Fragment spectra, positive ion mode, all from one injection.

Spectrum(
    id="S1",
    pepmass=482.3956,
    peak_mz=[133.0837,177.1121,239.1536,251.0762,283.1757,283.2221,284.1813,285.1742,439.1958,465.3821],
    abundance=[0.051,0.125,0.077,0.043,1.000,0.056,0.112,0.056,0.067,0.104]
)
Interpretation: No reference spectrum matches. Candidate ion formulas, none certain: C27H52N3O4+ 0.08. Elutes at 6.9 min.

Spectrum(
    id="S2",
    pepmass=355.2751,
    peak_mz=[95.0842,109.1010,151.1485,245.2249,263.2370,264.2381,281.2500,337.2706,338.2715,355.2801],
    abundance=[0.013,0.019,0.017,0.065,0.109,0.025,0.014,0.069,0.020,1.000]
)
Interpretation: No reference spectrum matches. No confident formula. Elutes at 6.9 min.

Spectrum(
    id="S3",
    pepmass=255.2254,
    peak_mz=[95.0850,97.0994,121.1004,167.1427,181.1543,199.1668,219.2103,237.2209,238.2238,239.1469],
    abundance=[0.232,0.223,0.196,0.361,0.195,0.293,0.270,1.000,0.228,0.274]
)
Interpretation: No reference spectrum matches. No confident formula. Elutes at 7.2 min.

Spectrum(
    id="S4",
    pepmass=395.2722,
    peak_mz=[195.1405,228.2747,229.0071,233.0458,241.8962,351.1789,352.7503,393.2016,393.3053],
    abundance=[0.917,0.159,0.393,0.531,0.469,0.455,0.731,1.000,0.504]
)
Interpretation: The ion is C21H40NaO5+. This ion alone may not settle the call. Elutes at 7.5 min.

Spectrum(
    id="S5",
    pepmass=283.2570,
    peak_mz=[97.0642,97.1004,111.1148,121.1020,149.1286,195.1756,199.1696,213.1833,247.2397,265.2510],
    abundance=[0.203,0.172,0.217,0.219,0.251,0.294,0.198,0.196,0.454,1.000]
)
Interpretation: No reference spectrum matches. No confident formula. Elutes at 7.7 min.

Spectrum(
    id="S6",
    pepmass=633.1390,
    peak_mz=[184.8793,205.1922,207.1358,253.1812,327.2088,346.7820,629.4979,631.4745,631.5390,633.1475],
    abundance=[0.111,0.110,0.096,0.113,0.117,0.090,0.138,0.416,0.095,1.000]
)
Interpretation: Best ion formula, uncertain: C27H30NaO16+. A better scan would help confirm this. Elutes at 8.2 min.

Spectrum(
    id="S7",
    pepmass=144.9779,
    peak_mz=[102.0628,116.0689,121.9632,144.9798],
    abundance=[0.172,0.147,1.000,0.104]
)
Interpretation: Likely inorganic or metal-containing ion. A better scan would help confirm this. Estimated probability 0.76. Elutes at 8.3 min.

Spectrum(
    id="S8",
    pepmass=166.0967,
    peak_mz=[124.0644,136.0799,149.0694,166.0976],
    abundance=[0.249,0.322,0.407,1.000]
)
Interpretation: C8H12N3O+; most likely C8H11N3O as [M+H]+. No structure assigned. A better scan would help confirm this. Estimated probability 0.78. Elutes at 8.9 min.
Peak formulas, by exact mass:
m/z 166.0976 C8H12N3O+ precursor
m/z 149.0694 C8H9N2O+ (loss of NH3)

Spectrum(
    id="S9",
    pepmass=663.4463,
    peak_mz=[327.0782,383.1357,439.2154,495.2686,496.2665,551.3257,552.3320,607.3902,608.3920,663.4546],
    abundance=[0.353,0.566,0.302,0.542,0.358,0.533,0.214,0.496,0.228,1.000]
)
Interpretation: Best ion formula, uncertain: C42H64O4P+. A better scan would help confirm this. Elutes at 9.0 min.

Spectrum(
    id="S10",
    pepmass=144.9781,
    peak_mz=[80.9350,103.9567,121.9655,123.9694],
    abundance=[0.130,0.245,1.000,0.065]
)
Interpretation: Likely inorganic or metal-containing ion. A better scan would help confirm this. Estimated probability 0.76. Elutes at 9.1 min.

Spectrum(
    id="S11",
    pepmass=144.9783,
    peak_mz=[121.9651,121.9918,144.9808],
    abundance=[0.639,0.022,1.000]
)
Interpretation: Likely inorganic or metal-containing ion. A better scan would help confirm this. Estimated probability 0.76. Elutes at 9.1 min.

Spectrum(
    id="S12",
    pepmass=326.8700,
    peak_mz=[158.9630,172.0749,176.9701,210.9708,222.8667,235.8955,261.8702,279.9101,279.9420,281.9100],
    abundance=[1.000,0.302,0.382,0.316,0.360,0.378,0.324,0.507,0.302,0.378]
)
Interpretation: Likely inorganic or metal-containing ion. A better scan would help confirm this. Estimated probability 0.63. Elutes at 9.1 min.

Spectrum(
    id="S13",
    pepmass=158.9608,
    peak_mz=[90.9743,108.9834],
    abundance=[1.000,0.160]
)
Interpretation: Likely inorganic or metal-containing ion. Estimated probability 0.80. Elutes at 9.2 min.

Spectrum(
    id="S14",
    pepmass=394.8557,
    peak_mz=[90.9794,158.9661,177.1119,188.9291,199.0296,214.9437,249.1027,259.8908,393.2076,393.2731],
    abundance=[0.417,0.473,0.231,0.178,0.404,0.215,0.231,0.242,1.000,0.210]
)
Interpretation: Likely inorganic or metal-containing ion. A better scan would help confirm this. Estimated probability 0.75. Elutes at 9.6 min.

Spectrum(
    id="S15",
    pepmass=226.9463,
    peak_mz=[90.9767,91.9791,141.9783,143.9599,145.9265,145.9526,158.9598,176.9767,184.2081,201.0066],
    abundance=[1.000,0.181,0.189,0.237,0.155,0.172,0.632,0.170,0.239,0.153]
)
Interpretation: Likely inorganic or metal-containing ion. A better scan would help confirm this. Estimated probability 0.67. Elutes at 9.6 min.

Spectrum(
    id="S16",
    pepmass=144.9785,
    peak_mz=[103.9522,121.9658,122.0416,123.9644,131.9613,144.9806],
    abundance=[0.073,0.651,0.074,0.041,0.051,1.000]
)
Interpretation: Likely inorganic or metal-containing ion. A better scan would help confirm this. Estimated probability 0.78. Elutes at 9.7 min.

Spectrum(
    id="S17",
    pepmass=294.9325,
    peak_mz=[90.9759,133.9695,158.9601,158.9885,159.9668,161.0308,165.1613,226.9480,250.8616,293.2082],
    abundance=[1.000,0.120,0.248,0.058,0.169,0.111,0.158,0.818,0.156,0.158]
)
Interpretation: Likely inorganic or metal-containing ion. Estimated probability 0.80. Elutes at 9.8 min.

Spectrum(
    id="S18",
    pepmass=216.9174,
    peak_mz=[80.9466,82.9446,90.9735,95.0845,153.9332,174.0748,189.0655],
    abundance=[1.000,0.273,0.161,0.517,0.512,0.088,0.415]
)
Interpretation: Likely inorganic or metal-containing ion. A better scan would help confirm this. Estimated probability 0.73. Elutes at 9.8 min.

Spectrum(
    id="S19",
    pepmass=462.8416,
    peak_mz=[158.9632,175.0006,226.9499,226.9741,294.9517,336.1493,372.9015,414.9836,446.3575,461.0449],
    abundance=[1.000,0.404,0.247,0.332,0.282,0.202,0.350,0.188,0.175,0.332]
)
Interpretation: Likely inorganic or metal-containing ion. A better scan would help confirm this. Estimated probability 0.72. Elutes at 9.8 min.

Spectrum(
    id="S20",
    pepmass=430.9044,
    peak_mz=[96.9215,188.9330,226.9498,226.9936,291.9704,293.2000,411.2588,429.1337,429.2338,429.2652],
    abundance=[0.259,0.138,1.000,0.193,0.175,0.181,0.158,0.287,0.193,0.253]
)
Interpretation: Likely inorganic or metal-containing ion. A better scan would help confirm this. Estimated probability 0.76. Elutes at 9.8 min.

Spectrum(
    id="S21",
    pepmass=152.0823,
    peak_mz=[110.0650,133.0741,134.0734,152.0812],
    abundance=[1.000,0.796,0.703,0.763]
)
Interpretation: Best ion formula, uncertain: C7H10N3O+. A better scan would help confirm this. Elutes at 9.9 min.

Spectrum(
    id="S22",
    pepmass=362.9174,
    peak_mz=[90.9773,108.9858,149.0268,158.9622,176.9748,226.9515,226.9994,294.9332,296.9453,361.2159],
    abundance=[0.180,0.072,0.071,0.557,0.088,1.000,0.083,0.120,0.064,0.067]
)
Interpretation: Likely inorganic or metal-containing ion. Estimated probability 0.80. Elutes at 9.9 min.

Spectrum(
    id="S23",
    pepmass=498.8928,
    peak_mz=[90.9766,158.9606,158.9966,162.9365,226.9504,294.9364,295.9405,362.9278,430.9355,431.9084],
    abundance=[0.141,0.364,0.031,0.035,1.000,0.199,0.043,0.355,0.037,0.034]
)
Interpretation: Likely inorganic or metal-containing ion. Estimated probability 0.80. Elutes at 9.9 min.

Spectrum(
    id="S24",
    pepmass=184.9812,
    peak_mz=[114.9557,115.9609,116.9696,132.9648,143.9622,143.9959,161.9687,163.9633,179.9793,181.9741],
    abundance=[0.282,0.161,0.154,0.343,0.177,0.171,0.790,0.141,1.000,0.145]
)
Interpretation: Likely inorganic or metal-containing ion. Estimated probability 0.80. Elutes at 10.0 min.

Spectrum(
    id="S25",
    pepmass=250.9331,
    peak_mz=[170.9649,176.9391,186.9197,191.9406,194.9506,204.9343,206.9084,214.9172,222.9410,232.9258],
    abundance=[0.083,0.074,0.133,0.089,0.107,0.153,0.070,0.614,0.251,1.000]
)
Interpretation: Likely inorganic or metal-containing ion. A better scan would help confirm this. Estimated probability 0.69. Elutes at 10.0 min.

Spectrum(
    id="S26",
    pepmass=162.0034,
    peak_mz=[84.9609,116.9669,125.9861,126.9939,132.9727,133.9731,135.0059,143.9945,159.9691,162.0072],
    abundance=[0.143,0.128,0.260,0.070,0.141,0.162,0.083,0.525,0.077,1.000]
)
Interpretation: Likely inorganic or metal-containing ion. A better scan would help confirm this. Estimated probability 0.78. Elutes at 10.0 min.

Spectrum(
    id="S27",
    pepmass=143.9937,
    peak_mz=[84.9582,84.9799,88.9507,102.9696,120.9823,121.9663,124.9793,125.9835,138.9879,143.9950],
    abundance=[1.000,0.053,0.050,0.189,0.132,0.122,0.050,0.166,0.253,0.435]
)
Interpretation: Likely inorganic or metal-containing ion. Estimated probability 0.80. Elutes at 10.0 min.

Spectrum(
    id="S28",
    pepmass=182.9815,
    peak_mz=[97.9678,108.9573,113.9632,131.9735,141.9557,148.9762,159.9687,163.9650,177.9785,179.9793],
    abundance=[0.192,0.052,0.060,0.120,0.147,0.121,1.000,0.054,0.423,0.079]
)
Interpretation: Likely inorganic or metal-containing ion. A better scan would help confirm this. Estimated probability 0.78. Elutes at 10.0 min.

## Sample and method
Species: Homo sapiens
Instrument: maXis
Extract: ethanol-water 1:1
Method: C18 reverse phase, ESI positive, maXis
Material: facial skin swab
Clinical group: healthy
Data set: Shiseido skin samples
